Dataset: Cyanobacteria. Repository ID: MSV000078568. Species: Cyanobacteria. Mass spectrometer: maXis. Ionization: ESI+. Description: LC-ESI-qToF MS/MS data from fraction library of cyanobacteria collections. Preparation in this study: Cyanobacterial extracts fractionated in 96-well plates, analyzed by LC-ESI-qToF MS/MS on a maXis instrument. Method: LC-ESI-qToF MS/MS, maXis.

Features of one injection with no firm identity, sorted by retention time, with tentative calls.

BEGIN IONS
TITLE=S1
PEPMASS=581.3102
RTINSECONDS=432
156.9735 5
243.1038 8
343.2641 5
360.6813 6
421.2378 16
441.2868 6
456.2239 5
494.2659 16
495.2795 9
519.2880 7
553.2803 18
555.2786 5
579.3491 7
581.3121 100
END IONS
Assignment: C35H41N4O4+; most likely C35H40N4O4 as [M+H]+. No structure assigned. This scan alone may not settle the call. Estimated probability 0.74.
Assigned peaks: 343.2641 = C23H35O2+ | 456.2239 = C28H30N3O3+ loss of C7H11NO | 494.2659 = C33H36NO3+ loss of C2H5N3O | 495.2795 = C31H35N4O2+ loss of C4H6O2 | 553.2803 = C33H37N4O4+ loss of C2H4 | 581.3121 = C35H41N4O4+ (precursor)

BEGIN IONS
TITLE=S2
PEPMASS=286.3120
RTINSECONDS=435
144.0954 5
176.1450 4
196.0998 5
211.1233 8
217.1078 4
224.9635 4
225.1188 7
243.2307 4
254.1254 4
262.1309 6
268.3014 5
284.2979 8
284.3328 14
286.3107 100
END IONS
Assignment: Ion formula probably C18H40NO+. This scan alone may not settle the call.

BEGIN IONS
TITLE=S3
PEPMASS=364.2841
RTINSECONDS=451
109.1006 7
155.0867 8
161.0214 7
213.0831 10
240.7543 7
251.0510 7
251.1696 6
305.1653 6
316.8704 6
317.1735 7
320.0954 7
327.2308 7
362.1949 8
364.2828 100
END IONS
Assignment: Ion formula probably C22H38NO3+. Another ion of the same compound would help confirm this.
